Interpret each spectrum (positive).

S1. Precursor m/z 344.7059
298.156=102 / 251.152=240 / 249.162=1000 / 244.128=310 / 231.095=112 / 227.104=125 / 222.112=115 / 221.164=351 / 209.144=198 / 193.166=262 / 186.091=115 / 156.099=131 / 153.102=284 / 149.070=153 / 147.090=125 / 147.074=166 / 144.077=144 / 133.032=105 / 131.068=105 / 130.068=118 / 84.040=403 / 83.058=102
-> No confident match or formula. Elutes at 3.2 min.

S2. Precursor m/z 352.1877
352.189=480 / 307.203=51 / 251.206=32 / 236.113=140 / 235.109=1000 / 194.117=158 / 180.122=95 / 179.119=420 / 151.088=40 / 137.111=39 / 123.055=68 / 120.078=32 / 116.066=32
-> Candidate ion formulas, none certain: C17H26N3O5+ (score 0.08, explains 70%). Elutes at 3.2 min.

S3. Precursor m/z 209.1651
209.165=1000 <C12H21N2O+ (precursor)> / 191.159=98 / 191.059=27 / 173.153=36 / 167.058=32 / 164.144=28 <C11H18N+ loss of CH3NO> / 163.125=34 / 154.105=68 / 154.072=79 / 153.102=375 <C8H13N2O+ loss of C4H8> / 150.122=28 / 138.129=28 <C9H16N+ loss of C3H5NO> / 135.092=65 <C8H11N2+ loss of C4H10O> / 134.086=57 / 123.091=52 <C7H11N2+ loss of C5H10O> / 122.082=40 / 121.075=61 <C7H9N2+ loss of C5H12O> / 115.110=189 <C7H15O+ loss of C5H6N2> / 114.093=47 / 98.058=57 / 86.097=44 <C5H12N+> / 77.058=50
-> Best ion formula, uncertain: C12H21N2O+. (p = 0.63). Elutes at 3.1 min.

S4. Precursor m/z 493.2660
493.265=168 <C24H37N4O7+ (precursor)> / 475.257=37 / 447.260=127 <C23H35N4O5+ loss of CH2O2> / 377.192=51 / 376.186=274 <C19H26N3O5+> / 349.196=51 / 348.191=203 / 280.139=98 / 279.134=663 <C14H19N2O4+> / 269.149=127 <C13H21N2O4+> / 251.140=131 <C13H19N2O3+> / 224.148=87 / 223.145=522 <C12H19N2O2+> / 215.139=73 <C10H19N2O3+> / 195.120=118 / 194.117=1000 <C11H16NO2+> / 154.123=68 <C9H16NO+> / 138.055=41 <C7H8NO2+> / 124.075=40 <C7H10NO+>
-> C24H37N4O7+; most likely C24H36N4O7 as [M+H]+. No structure assigned. (p = 0.87). Elutes at 3.0 min.

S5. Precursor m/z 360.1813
360.182=1000 <C20H26NO5+ (precursor)> / 358.255=290 / 342.170=167 <C20H24NO4+ loss of H2O> / 314.174=274 <C19H24NO3+ loss of CH2O2> / 301.162=144 / 300.161=736 <C18H22NO3+ loss of C2H4O2> / 296.160=98 / 282.149=343 <C18H20NO2+ loss of C2H6O3> / 271.154=269 / 270.148=572 <C17H20NO2+ loss of C3H6O3> / 258.146=136 / 244.126=308 / 202.120=207 <C13H16NO+> / 194.092=100 / 185.081=144 <C9H13O4+> / 182.100=108 <C6H16NO5+> / 180.079=179 <C13H10N+> / 170.097=125 <C12H12N+> / 168.080=113 <C12H10N+> / 167.071=159 <C9H11O3+> / 156.081=256 <C11H10N+> / 103.037=179 <C4H7O3+>
-> C20H26NO5+; most likely C20H25NO5 as [M+H]+. No structure assigned. (p = 0.80). Elutes at 3.2 min.

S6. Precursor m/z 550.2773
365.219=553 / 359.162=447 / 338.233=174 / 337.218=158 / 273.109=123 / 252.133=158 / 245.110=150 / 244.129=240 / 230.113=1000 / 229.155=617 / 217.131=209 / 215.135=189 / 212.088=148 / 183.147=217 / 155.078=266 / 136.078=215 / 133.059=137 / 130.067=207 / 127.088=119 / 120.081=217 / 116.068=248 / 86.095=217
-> Small ions: 120.081 C8H10N+, 86.095 C5H12N+. Often a marker: 120.081 (phenylalanine immonium), 86.095 (leucine or isoleucine immonium); isomers are possible. Elutes at 3.1 min.

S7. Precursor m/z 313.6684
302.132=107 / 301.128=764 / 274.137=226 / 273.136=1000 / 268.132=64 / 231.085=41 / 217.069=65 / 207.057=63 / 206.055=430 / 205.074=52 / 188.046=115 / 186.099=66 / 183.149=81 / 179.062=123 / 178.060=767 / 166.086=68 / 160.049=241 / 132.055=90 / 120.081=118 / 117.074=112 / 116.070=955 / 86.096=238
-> Small ions: 86.096 C5H12N+. Often a marker: 86.096 (leucine or isoleucine immonium); isomers are possible. Elutes at 3.1 min.

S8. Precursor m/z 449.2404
449.245=74 / 447.255=31 / 446.268=31 / 403.226=31 / 236.109=71 / 235.145=66 <C13H19N2O2+> / 235.108=658 <C12H15N2O3+> / 229.155=39 / 221.125=38 / 216.140=110 / 215.139=1000 <C10H19N2O3+> / 207.153=36 / 207.114=93 <C11H15N2O2+> / 180.122=113 / 179.117=915 <C10H15N2O+> / 169.134=73 <C9H17N2O+> / 144.078=72 / 140.074=35 / 137.110=32 / 123.054=79 <C6H7N2O+> / 86.098=39
-> C22H33N4O6+; most likely C22H32N4O6 as [M+H]+. No structure assigned. (p = 0.79). Elutes at 3.2 min.

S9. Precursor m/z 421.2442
216.142=57 / 215.139=708 <C10H19N2O3+> / 208.115=103 / 207.113=1000 <C11H15N2O2+> / 179.118=140 <C10H15N2O+> / 152.126=60 / 151.123=708 <C9H15N2+>
-> C21H33N4O5+; most likely C21H32N4O5 as [M+H]+. No structure assigned. Class: Carboxylic acids and derivatives. (p = 0.84). Elutes at 2.9 min.

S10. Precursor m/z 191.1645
191.163=116 <C10H23O3+ (precursor)> / 173.154=86 <C10H21O2+ loss of H2O> / 149.135=48 / 144.076=34 / 130.064=72 / 117.088=121 / 116.115=61 / 115.112=1000 <C7H15O+ loss of C3H8O2> / 115.071=45 / 115.055=30 / 97.097=85 / 77.058=220 <C3H9O2+>
-> C10H23O3+; most likely C10H22O3 as [M+H]+. No structure assigned. Class: Organooxygen compounds. This scan alone may not settle the call. (p = 0.92). Elutes at 3.1 min.
Ranked candidates for C10H22O3 [M+H]+: 1-(1-butoxypropan-2-yloxy)propan-2-ol, CCCCOCC(C)OCC(C)O: 0.20 | something else: 0.80

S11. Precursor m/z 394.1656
394.165=999 <C23H24NO5+ (precursor)> / 392.237=399 / 376.152=177 <C23H22NO4+ loss of H2O> / 358.150=218 / 348.158=180 <C22H22NO3+ loss of CH2O2> / 335.147=190 / 334.142=1000 <C21H20NO3+ loss of C2H4O2> / 330.149=297 <C22H20NO2+ loss of CH2O2 + H2O> / 316.133=509 <C21H18NO2+ loss of C2H6O3> / 304.133=635 <C20H18NO2+ loss of C3H6O3> / 292.134=313 <C19H18NO2+> / 258.130=151 / 185.079=162 <C9H13O4+> / 180.080=266 <C13H10N+> / 169.089=171 / 168.080=262 <C12H10N+> / 167.073=238 / 156.083=468 / 155.074=166 / 105.069=151 <C8H9+> / 103.039=314 <C4H7O3+> / 91.053=287 <C7H7+>
-> Best ion formula, uncertain: C23H24NO5+. (p = 0.68). Elutes at 3.2 min.

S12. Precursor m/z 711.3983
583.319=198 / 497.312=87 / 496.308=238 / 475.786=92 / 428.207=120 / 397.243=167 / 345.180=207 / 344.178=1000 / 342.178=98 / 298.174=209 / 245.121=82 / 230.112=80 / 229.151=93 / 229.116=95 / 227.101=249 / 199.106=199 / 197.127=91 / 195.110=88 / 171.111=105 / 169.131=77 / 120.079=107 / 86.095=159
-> Small ions: 86.095 C5H12N+. Often a marker: 86.095 (leucine or isoleucine immonium); isomers are possible. Elutes at 2.9 min.

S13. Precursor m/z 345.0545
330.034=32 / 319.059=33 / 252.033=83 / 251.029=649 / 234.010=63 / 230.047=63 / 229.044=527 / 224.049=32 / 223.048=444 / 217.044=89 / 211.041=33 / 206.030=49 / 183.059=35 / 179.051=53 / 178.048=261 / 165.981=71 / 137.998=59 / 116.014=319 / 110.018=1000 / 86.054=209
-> Candidate ion formulas, none certain: C16H13N2O5S+ (score 0.23, explains 89%). Elutes at 2.6 min.

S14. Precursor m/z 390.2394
390.241=774 <C21H32N3O4+ (precursor)> / 278.158=167 / 277.156=953 / 274.160=57 <C20H20N+> / 273.161=388 <C16H21N2O2+> / 245.165=279 <C15H21N2O+> / 231.152=85 / 189.147=131 / 188.144=1000 <C13H18N+> / 159.107=33 / 144.080=37 / 133.085=57 / 132.080=486 <C9H10N+> / 131.075=35 / 130.064=78 <C9H8N+> / 120.080=316 <C8H10N+> / 117.060=34 / 105.071=47 <C8H9+> / 86.096=64 <C5H12N+>
-> Best ion formula, uncertain: C21H32N3O4+. (p = 0.78). Elutes at 3.1 min.

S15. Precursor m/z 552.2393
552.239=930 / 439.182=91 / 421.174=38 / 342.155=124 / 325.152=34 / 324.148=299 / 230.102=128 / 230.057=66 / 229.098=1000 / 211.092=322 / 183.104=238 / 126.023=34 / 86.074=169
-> Candidate ion formulas, none certain: C22H38N3O13+ (score 0.18, explains 88%). Elutes at 2.8 min.

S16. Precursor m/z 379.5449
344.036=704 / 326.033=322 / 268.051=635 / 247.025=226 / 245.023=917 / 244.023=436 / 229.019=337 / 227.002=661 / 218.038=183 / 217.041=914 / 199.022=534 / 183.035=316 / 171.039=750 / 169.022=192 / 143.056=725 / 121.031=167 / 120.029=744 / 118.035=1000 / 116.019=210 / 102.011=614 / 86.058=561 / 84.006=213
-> Small ions: 169.022 C6H5N2O4+, 86.058 C4H8NO+, 84.006 C3H2NO2+. Elutes at 2.7 min.

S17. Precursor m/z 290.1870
290.188=1000 <C16H24N3O2+ (precursor)> / 288.171=50 / 251.148=37 / 249.141=58 / 248.140=476 <C13H18N3O2+ loss of C3H6> / 247.134=134 / 242.162=36 / 223.156=34 / 209.154=32 <C13H21O2+ loss of C3H3N3> / 205.127=16 / 205.085=109 / 204.078=122 <C10H10N3O2+ loss of C6H14> / 186.108=19 / 185.095=18 / 177.103=18 / 176.083=45 / 168.054=86 / 148.088=84 / 137.071=40 <C7H9N2O+> / 136.079=22 / 116.075=24 / 110.071=40 <C5H8N3+>
-> C16H24N3O2+; most likely C16H23N3O2 as [M+H]+. No structure assigned. (p = 0.71). Elutes at 3.2 min.

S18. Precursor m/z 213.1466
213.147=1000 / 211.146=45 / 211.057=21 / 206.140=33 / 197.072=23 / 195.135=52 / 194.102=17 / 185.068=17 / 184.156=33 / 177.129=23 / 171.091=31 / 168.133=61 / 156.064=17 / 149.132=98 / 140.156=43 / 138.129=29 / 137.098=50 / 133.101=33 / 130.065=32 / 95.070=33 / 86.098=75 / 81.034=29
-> Precursor loses H2O to 195.135. Small ions: 138.129 C9H16N+. Elutes at 3.1 min.

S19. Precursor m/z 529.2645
380.160=151 <C21H22N3O4+> / 284.110=87 / 283.107=562 <C16H15N2O3+> / 256.116=171 / 255.112=1000 <C15H15N2O2+> / 229.154=265 <C11H21N2O3+> / 228.121=101 / 227.117=832 <C14H15N2O+> / 158.060=34 / 131.067=36 / 130.064=390 <C9H8N+>
-> Best ion formula, uncertain: C27H37N4O7+. Another ion of the same compound would help confirm this. (p = 0.89). Elutes at 3.0 min.

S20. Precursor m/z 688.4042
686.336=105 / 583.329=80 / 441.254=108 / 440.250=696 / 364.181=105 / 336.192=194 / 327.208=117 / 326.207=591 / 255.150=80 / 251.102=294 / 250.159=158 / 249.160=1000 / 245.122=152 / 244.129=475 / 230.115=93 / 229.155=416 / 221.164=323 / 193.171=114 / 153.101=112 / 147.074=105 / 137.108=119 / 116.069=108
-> Small ions: 147.074 C5H11N2O3+, 137.108 C8H13N2+, 116.069 C5H10NO2+. Elutes at 3.2 min.

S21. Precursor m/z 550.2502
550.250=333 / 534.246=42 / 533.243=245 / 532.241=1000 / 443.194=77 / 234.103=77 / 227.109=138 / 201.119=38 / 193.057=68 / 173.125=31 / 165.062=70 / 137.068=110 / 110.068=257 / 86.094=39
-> Precursor loses H2O to 532.241. Candidate ion formulas, none certain: C28H37N3NaO7+ (score 0.17, explains 87%). Elutes at 2.2 min.

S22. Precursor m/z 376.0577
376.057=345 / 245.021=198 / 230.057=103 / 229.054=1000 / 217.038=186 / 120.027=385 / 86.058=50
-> Unassigned. Elutes at 2.5 min.

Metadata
Organism listed for the study: Escherichia coli
Mass spectrometer: maXis 4G
Material: culture supernatant
Extract: solid-phase extraction, methanol eluate
Medium: tryptic soy broth
Dataset: AMG Bloom Attack
